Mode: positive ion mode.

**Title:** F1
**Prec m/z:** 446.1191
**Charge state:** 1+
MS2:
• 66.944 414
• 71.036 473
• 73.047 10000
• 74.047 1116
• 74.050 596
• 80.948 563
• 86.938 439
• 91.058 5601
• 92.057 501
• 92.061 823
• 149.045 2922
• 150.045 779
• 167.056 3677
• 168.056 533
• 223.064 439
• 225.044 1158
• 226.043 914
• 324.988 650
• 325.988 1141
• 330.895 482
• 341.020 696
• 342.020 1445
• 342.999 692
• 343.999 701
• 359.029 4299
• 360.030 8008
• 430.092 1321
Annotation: Likely siloxane background ion. Eluted at 12.2 min. CE 35.

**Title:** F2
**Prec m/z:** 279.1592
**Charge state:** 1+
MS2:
• 57.070 1125 (C4H9+)
• 59.049 275
• 62.999 115
• 65.981 138
• 66.969 107
• 71.057 115
• 71.086 113
• 84.960 363
• 103.076 243
• 121.029 277
• 141.102 112
• 149.024 10000 (C8H5O3+)
• 158.928 212
• 201.047 158
• 219.057 367
• 232.929 255
• 244.918 124
• 257.719 131
Annotation: [M+H]+ of C16H22O4; probably Dibutyl phthalate, CCCCOC(=O)c1ccccc1C(=O)OCCCC or a near isomer. Eluted at 12.2 min. CE 35.
Possible structures for C16H22O4 [M+H]+ (probability): 0.81 Dibutyl phthalate, CCCCOC(=O)c1ccccc1C(=O)OCCCC; 0.06 Diisobutyl phthalate, CC(C)COC(=O)c1ccccc1C(=O)OCC(C)C; 0.13 not listed

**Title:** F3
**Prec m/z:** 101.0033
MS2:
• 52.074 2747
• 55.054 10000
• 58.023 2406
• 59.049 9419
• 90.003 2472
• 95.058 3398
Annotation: The ion is C2H6NaOS+. Another ion of the same compound would help confirm this. Some main peaks are unassigned, so the spectrum may be mixed. The spectrum may be mixed. Eluted at 12.2 min. CE 35.

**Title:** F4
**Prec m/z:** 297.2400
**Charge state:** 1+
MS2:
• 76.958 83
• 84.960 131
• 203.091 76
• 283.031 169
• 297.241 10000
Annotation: Likely siloxane background ion. This scan alone may not settle the call. Eluted at 12.2 min. CE 35.

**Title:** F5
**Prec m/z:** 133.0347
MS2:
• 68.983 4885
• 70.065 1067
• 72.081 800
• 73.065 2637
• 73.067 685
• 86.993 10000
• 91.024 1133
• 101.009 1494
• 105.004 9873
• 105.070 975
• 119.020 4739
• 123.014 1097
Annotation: Probably not a sample metabolite as such: magnesium adduct ion, MgC3H9O4+. Eluted at 12.2 min. CE 35.

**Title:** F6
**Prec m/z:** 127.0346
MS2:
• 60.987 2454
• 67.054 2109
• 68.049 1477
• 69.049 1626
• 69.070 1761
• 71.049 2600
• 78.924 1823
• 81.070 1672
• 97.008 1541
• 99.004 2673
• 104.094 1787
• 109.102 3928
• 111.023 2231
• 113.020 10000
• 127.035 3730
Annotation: Losses from the precursor: C2H4 to 99.004. By mass alone: 67.054 C5H7+. Eluted at 12.2 min. CE 35.

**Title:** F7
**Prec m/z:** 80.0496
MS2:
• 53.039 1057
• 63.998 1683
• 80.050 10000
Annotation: Ion formula probably C5H6N+. Eluted at 12.2 min. CE 35.

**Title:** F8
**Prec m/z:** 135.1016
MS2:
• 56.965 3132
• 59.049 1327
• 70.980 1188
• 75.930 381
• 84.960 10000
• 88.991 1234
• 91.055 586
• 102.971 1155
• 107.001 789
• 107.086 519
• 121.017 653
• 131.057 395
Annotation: Ion formula probably C6H15O3+. Some main peaks are unassigned, so the spectrum may be mixed. The spectrum may be mixed. Eluted at 12.2 min. CE 35.

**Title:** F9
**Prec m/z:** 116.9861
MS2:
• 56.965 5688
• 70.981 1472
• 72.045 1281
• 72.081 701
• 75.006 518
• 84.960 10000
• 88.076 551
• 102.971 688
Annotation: Likely inorganic or metal-containing ion. Eluted at 12.2 min. CE 35.

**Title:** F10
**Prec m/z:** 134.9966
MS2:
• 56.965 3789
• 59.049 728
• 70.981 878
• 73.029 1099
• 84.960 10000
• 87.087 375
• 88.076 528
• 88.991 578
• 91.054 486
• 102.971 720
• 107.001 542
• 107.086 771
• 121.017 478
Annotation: Likely metal adduct ion. Eluted at 12.2 min. CE 35.

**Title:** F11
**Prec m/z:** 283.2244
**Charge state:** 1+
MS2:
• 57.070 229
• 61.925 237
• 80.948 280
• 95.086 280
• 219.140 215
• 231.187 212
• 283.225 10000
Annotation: The ion is C15H32NaO3+. Another ion of the same compound would help confirm this. Eluted at 12.2 min. CE 35.

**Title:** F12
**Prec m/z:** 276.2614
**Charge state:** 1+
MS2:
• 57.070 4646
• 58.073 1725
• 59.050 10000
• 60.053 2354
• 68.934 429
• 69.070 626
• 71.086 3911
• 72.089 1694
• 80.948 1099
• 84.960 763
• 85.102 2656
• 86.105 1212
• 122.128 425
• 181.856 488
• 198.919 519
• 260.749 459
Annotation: Ion C16H35O3+, likely [M+H]+ of C16H34O3; structure open. What was isolated is the M+1 isotope of that ion. Eluted at 12.2 min. CE 35.

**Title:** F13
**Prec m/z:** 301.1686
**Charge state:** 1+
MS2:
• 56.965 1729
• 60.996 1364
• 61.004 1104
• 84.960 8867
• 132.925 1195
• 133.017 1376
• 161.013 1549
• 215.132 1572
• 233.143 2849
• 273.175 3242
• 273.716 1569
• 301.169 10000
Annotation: Probably not a sample metabolite as such: calcium adduct ion, CaC14H29O4+. Eluted at 12.2 min. CE 35.

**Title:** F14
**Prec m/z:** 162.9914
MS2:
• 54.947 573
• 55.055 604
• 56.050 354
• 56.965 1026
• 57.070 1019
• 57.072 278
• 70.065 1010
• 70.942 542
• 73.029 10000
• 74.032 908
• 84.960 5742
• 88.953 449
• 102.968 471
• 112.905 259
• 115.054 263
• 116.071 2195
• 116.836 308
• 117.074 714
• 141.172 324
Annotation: Unknown. The spectrum may be mixed. Eluted at 12.2 min. CE 35.

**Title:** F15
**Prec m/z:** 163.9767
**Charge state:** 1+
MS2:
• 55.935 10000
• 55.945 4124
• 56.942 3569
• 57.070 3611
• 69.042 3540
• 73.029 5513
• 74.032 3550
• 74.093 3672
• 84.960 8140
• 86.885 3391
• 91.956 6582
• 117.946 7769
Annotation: Probably not a sample metabolite as such: iron adduct ion, FeC3H8O4+. Eluted at 12.2 min. CE 35.

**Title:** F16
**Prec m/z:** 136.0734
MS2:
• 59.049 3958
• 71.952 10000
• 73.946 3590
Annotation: The ion is C6H11NNaO+. Another ion of the same compound would help confirm this. Eluted at 12.2 min. CE 35.

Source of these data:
Sample origin: Vibrio cholerae
Acquired on: Thermo Fusion Orbitrap
Study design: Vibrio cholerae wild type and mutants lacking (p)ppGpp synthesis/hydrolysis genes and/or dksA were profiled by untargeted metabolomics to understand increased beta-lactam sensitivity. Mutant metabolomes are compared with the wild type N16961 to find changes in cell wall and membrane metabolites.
Material: bacterial cells
Method: rp pos
Strain: N16961 background
This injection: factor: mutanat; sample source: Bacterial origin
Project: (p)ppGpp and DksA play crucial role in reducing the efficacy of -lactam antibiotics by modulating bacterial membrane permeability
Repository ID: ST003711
